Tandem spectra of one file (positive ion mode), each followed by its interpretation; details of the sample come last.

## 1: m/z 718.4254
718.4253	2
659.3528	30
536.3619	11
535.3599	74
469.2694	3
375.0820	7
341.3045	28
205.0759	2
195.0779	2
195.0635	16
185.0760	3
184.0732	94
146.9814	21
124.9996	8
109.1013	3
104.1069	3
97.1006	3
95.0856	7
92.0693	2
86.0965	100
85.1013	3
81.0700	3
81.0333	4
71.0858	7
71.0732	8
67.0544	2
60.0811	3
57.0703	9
Ion formula probably C34H66NNaO11P+. Retention time: 427 s.
Peak formulas, by exact mass: 718.4253 C34H66NNaO11P+ (precursor); 659.3528 C31H57NaO11P+ loss of C3H9N; 535.3599 C29H52NaO7+; 375.0820 C13H21NaO9P+; 341.3045 C21H41O3+; 195.0635 C8H12NaO4+; 146.9814 C2H5NaO4P+; 95.0856 C7H11+; 86.0965 C5H12N+; 71.0858 C5H11+; 57.0703 C4H9+

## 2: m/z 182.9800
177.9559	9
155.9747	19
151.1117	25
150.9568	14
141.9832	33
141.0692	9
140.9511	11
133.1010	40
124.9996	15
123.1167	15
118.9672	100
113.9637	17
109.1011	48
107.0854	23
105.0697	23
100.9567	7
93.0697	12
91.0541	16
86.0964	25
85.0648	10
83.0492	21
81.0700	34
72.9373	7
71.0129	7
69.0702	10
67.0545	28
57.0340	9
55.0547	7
Likely inorganic or metal-containing ion. A better scan would help confirm this. Retention time: 428 s.

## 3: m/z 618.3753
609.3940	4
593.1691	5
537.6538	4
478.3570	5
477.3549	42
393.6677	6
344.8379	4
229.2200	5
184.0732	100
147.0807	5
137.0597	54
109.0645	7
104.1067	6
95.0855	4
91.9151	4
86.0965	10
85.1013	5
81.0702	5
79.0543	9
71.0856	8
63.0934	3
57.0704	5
Ion formula probably C31H57NO9P+. Retention time: 427 s.
Peak formulas, by exact mass: 184.0732 C5H15NO4P+; 147.0807 C10H11O+; 137.0597 C8H9O2+; 109.0645 C7H9O+; 104.1067 C5H14NO+; 95.0855 C7H11+; 86.0965 C5H12N+; 85.1013 C6H13+; 81.0702 C6H9+; 79.0543 C6H7+; 71.0856 C5H11+; 57.0704 C4H9+

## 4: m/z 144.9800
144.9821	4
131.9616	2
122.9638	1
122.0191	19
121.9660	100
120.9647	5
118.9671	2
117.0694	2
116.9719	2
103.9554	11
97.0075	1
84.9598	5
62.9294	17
Likely inorganic or metal-containing ion. Retention time: 426 s.

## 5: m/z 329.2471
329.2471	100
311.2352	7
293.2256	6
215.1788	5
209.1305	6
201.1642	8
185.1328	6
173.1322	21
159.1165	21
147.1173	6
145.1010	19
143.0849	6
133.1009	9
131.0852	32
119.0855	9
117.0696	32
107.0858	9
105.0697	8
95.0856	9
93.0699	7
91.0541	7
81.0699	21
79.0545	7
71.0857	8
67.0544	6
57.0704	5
Likely the lipid FA 22:5;O (C22H34O3, [M+H-H2O]+). Retention time: 428 s.
Peak formulas, by exact mass: 329.2471 C22H33O2+ (precursor); 293.2256 C22H29+ loss of 2 H2O; 215.1788 C16H23+; 201.1642 C15H21+; 185.1328 C14H17+; 173.1322 C13H17+; 159.1165 C12H15+; 147.1173 C11H15+; 145.1010 C11H13+; 143.0849 C11H11+; 133.1009 C10H13+; 131.0852 C10H11+; 119.0855 C9H11+; 117.0696 C9H9+; 107.0858 C8H11+; 105.0697 C8H9+; 95.0856 C7H11+; 93.0699 C7H9+; 91.0541 C7H7+; 81.0699 C6H9+; 79.0545 C6H7+; 71.0857 C5H11+; 67.0544 C5H7+; 57.0704 C4H9+

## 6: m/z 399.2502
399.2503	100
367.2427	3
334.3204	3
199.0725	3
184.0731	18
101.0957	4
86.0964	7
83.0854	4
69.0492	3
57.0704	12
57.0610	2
Small ions: 101.0957 C6H13O+, 86.0964 C5H12N+, 83.0854 C6H11+, 57.0704 C4H9+. Retention time: 427 s.

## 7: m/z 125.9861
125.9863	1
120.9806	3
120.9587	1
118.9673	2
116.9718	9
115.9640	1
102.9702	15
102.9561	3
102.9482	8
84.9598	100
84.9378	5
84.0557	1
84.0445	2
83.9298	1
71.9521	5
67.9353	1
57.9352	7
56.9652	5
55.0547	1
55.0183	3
Likely inorganic or metal-containing ion. Retention time: 425 s.

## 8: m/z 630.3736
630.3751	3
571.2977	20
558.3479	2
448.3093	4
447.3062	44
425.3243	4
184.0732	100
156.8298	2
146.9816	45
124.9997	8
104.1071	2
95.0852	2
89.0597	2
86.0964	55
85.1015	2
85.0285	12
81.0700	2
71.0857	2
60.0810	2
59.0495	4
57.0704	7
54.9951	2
Ion formula probably C30H58NNaO9P+. Retention time: 426 s.
Peak formulas, by exact mass: 630.3751 C30H58NNaO9P+ (precursor); 447.3062 C25H44NaO5+; 146.9816 C2H5NaO4P+; 86.0964 C5H12N+; 85.0285 C4H5O2+; 59.0495 C3H7O+; 57.0704 C4H9+

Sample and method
Organism or sample type: Mus musculus
Mass spectrometer: Q Exactive
Study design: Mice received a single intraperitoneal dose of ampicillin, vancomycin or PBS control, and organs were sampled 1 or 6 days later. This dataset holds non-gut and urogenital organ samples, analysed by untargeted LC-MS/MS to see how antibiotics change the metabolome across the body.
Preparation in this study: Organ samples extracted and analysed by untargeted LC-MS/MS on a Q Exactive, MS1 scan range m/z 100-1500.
Sex: female
Material: heart
Dataset: ABX 3D Mouse Plates 22-28
Keywords: 3DMouse
